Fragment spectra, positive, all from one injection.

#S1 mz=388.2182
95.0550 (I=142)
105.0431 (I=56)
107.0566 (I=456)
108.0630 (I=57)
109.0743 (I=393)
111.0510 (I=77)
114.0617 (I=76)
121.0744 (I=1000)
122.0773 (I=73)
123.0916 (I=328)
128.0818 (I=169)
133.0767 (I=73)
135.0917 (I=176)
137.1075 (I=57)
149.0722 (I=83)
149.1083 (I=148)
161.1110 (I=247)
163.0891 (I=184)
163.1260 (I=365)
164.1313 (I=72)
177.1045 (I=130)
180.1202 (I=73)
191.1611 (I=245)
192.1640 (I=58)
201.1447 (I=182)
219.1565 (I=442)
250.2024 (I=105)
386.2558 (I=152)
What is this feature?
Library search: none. No formula scored well. Fragments with one fitting formula: 135.0917 C8H11N2+, 128.0818 C5H10N3O+, 123.0916 C7H11N2+. Retention 464 s.

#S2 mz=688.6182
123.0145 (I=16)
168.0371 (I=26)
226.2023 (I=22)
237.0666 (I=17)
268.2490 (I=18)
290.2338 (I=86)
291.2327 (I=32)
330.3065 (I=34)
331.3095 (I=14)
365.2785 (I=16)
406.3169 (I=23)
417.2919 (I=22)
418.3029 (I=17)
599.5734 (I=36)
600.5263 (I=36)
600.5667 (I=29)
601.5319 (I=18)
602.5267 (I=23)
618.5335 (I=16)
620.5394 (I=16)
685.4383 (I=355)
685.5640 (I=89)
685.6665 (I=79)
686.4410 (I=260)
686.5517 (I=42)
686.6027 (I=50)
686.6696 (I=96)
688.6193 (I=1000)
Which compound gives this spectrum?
Reads as inorganic or metal-containing ion. This scan alone may not settle the call. Retention 448 s.

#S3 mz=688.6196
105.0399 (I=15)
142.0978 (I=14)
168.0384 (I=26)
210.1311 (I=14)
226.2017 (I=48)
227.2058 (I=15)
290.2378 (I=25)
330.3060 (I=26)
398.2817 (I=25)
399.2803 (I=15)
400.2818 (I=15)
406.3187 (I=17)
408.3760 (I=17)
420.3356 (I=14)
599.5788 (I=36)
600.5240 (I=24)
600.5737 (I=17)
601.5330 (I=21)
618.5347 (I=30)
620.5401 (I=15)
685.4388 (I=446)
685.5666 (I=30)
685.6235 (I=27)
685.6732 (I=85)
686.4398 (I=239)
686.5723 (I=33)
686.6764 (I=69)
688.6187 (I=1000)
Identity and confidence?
Reads as inorganic or metal-containing ion. This scan alone may not settle the call. Retention 455 s.

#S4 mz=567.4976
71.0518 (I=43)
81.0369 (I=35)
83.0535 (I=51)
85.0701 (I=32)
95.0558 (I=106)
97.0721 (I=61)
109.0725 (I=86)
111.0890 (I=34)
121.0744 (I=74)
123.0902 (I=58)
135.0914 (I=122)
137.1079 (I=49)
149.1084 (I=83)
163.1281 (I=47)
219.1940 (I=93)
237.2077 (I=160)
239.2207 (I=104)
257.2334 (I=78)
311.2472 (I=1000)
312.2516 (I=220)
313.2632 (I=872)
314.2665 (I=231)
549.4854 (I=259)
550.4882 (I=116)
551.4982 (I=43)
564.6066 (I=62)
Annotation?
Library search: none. No formula scored well. Precursor loses H2O to 549.4854. Fragments with one fitting formula: 135.0914 C8H11N2+. Retention 443 s.

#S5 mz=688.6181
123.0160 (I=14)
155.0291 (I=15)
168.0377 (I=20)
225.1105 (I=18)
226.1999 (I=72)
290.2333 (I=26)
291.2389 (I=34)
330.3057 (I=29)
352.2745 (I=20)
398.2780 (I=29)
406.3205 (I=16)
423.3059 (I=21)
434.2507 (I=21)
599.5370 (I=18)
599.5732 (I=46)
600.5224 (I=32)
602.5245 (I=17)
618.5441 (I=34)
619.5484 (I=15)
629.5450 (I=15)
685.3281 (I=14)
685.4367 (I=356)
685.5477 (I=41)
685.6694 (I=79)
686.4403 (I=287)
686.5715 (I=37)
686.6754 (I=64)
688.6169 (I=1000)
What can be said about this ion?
Reads as inorganic or metal-containing ion. This scan alone may not settle the call. Retention 453 s.

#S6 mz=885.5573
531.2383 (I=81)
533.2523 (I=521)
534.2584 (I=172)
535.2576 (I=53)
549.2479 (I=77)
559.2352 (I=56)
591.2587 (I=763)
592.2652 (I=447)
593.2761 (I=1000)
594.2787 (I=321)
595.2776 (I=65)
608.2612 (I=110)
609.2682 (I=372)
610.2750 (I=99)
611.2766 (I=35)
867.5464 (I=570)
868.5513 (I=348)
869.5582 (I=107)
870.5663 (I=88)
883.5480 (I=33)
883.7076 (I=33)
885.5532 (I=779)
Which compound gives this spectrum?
Likely formula C55H72N4O6 ([M+H]+, ion C55H73N4O6+). This scan alone may not settle the call. Retention 461 s.
Ranked candidates for C55H72N4O6 [M+H]+: C=CC1=C(C)C2=NC1=CC1=NC(=C(CC)C1=CO)C=c1[nH]c3c(c1C)C(=O)C(C(=O)OC)C=3C1=NC(=C2)C(C)C1CCC(=O)OCC=C(C)CCCC(C)CCCC(C)CCCC(C)C 30% | C=CC1=C(C)C2=NC1=CC1=NC(=CC3=NC4=C(C5=NC(=C2)C(C)C5CCC(=O)OCC=C(C)CCCC(C)CCCC(C)CCCC(C)C)C(O)(C(=O)OC)C(=O)C4=C3C)C(CC)=C1C 5% | C=CC1=C2C=C3N=C(C=c4[nH]c5c(c4C)C(=O)C(C(=O)OC)C=5C4=NC(=CC(=N2)C1=CO)C(C)C4CCC(=O)OCC=C(C)CCCC(C)CCCC(C)CCCC(C)C)C(CC)=C3C 3% | other 62%

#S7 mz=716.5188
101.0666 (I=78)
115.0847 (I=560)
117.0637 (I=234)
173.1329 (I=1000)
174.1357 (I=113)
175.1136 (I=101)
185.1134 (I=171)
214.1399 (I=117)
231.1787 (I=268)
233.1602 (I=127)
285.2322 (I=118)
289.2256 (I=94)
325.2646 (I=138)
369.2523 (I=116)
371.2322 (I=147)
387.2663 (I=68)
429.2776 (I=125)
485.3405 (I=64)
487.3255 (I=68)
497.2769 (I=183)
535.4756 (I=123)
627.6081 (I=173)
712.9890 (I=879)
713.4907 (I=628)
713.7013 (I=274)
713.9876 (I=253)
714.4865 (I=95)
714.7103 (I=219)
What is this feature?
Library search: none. No formula scored well. Fragments with one fitting formula: 173.1329 C13H17+. Retention 431 s.

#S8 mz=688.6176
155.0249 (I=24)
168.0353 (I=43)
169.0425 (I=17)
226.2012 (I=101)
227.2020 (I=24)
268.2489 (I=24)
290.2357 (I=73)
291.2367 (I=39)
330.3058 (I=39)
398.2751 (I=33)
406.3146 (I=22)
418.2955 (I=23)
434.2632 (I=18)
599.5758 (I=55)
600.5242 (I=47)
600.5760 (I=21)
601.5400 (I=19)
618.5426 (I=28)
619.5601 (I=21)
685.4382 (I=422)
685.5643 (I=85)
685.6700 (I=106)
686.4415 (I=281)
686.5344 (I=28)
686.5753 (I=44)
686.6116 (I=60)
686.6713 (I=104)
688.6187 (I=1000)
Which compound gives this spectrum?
Reads as inorganic or metal-containing ion. This scan alone may not settle the call. Retention 452 s.

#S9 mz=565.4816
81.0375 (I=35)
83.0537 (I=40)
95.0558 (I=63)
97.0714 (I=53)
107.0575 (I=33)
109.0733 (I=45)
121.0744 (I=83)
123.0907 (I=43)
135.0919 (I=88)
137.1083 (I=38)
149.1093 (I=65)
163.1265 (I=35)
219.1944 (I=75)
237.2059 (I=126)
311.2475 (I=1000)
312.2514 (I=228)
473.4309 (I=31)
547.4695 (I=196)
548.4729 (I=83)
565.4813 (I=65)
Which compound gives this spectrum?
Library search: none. No formula scored well. Precursor loses H2O to 547.4695. Fragments with one fitting formula: 135.0919 C8H11N2+. Retention 415 s.

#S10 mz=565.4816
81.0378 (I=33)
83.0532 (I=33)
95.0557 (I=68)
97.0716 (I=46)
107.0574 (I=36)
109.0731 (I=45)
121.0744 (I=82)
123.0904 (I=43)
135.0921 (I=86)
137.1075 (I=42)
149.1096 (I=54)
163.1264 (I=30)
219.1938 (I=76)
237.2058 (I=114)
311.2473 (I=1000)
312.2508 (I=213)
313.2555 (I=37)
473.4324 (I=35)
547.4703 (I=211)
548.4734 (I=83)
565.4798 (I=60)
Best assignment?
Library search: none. No formula scored well. Precursor loses H2O to 547.4703. Fragments with one fitting formula: 135.0921 C8H11N2+. Retention 413 s.

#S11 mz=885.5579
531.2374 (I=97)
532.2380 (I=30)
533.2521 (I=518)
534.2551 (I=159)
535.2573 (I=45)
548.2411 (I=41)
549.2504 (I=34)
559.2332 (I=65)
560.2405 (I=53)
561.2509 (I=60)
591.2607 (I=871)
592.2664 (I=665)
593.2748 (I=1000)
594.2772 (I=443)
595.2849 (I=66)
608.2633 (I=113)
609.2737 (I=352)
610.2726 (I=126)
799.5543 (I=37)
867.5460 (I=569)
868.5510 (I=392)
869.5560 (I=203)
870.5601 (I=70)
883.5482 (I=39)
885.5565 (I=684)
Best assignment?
Likely formula C55H72N4O6 ([M+H]+, ion C55H73N4O6+). This scan alone may not settle the call. Retention 463 s.
Ranked candidates for C55H72N4O6 [M+H]+: C=CC1=C(C)C2=NC1=CC1=NC(=C(CC)C1=CO)C=c1[nH]c3c(c1C)C(=O)C(C(=O)OC)C=3C1=NC(=C2)C(C)C1CCC(=O)OCC=C(C)CCCC(C)CCCC(C)CCCC(C)C 30% | C=CC1=C(C)C2=NC1=CC1=NC(=CC3=NC4=C(C5=NC(=C2)C(C)C5CCC(=O)OCC=C(C)CCCC(C)CCCC(C)CCCC(C)C)C(O)(C(=O)OC)C(=O)C4=C3C)C(CC)=C1C 5% | C=CC1=C2C=C3N=C(C=c4[nH]c5c(c4C)C(=O)C(C(=O)OC)C=5C4=NC(=CC(=N2)C1=CO)C(C)C4CCC(=O)OCC=C(C)CCCC(C)CCCC(C)CCCC(C)C)C(CC)=C3C 3% | other 62%

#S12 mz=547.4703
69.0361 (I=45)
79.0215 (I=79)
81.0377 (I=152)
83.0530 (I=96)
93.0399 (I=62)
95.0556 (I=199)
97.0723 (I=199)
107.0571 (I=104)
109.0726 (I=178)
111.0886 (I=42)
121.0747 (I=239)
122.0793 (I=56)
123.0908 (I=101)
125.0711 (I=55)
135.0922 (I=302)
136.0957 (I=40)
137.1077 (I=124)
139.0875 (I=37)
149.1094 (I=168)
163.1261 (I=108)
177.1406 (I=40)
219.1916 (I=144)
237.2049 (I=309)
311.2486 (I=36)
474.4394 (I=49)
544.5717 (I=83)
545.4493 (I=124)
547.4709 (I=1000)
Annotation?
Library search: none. No formula scored well. Fragments with one fitting formula: 137.1077 C8H13N2+, 135.0922 C8H11N2+, 125.0711 C6H9N2O+. Retention 417 s.

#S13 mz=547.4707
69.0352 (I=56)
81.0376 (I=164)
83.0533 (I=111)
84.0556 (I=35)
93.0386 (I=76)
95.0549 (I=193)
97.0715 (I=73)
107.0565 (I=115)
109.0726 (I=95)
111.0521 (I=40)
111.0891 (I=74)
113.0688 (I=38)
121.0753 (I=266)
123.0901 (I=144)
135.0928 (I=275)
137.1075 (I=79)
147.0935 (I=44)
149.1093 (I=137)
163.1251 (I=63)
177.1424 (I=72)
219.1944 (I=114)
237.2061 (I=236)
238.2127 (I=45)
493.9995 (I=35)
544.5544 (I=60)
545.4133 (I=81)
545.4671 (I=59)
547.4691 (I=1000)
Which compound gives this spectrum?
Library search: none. No formula scored well. Fragments with one fitting formula: 137.1075 C8H13N2+. Retention 414 s.

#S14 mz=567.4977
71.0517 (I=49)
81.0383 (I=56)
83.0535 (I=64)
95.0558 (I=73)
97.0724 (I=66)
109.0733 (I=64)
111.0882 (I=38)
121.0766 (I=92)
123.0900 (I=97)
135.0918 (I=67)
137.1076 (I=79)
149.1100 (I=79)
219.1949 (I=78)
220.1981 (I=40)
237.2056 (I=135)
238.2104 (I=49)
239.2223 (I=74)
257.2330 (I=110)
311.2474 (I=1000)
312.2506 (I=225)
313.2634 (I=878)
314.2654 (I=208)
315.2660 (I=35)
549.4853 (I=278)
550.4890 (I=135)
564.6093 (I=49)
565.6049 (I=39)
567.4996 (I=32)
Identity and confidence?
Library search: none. No formula scored well. Precursor loses H2O to 549.4853. Fragments with one fitting formula: 137.1076 C8H13N2+, 135.0918 C8H11N2+, 121.0766 C7H9N2+. Retention 444 s.

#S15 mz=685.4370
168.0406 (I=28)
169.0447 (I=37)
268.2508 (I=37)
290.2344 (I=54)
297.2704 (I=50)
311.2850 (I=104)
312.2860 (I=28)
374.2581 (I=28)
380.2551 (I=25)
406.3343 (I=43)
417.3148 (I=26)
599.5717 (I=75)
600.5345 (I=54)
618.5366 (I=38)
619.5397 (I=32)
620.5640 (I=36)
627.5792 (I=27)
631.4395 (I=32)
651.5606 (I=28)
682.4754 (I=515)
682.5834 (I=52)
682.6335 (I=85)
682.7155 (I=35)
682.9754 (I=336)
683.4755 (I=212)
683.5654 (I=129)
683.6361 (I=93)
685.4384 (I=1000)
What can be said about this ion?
Ion formula probably C42H63NaO4P+. Another ion of the same compound would help confirm this. Retention 465 s.

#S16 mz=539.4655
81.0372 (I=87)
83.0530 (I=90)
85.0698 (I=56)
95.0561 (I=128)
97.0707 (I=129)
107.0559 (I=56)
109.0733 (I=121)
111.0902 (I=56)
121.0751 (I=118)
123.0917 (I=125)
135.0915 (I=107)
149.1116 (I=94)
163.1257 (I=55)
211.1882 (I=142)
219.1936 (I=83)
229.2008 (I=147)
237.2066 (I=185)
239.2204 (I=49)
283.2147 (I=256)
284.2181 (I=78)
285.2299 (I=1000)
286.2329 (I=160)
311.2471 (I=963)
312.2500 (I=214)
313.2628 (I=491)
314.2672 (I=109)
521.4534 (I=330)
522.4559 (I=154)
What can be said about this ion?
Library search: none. No formula scored well. Precursor loses H2O to 521.4534. Fragments with one fitting formula: 135.0915 C8H11N2+, 123.0917 C7H11N2+. Retention 412 s.

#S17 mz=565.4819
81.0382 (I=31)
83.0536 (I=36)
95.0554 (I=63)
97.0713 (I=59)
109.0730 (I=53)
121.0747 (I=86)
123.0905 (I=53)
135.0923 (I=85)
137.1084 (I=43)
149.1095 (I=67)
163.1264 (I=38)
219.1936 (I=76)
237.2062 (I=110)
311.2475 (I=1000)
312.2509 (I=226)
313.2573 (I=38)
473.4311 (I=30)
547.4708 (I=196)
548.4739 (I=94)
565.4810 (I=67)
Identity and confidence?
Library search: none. No formula scored well. Precursor loses H2O to 547.4708. Fragments with one fitting formula: 135.0923 C8H11N2+. Retention 412 s.

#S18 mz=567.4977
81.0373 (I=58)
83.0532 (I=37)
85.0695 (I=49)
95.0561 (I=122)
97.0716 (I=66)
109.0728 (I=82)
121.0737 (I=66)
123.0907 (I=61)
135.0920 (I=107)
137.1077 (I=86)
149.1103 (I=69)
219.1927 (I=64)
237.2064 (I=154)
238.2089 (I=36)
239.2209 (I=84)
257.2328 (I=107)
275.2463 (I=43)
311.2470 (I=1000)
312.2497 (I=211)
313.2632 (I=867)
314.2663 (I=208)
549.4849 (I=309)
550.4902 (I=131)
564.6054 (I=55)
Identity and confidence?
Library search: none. No formula scored well. Precursor loses H2O to 549.4849. Fragments with one fitting formula: 137.1077 C8H13N2+, 135.0920 C8H11N2+. Retention 440 s.

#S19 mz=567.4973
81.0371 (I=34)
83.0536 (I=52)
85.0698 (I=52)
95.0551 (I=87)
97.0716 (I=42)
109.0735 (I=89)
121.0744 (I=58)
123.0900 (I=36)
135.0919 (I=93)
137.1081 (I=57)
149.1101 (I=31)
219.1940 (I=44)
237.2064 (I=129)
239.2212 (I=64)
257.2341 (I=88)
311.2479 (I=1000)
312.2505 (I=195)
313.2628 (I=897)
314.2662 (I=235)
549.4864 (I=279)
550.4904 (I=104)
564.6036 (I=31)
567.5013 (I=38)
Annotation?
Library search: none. No formula scored well. Precursor loses H2O to 549.4864. Fragments with one fitting formula: 135.0919 C8H11N2+. Retention 441 s.

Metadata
Source: Moorena bouillonii
Mass spectrometer: impact HD
Extract: dichloromethane-methanol (2:1)
Setting: Solomon Islands
Material: cyanobacterial biomass
Shrimp association: shrimp
Project: Moorena bouillonii extracts
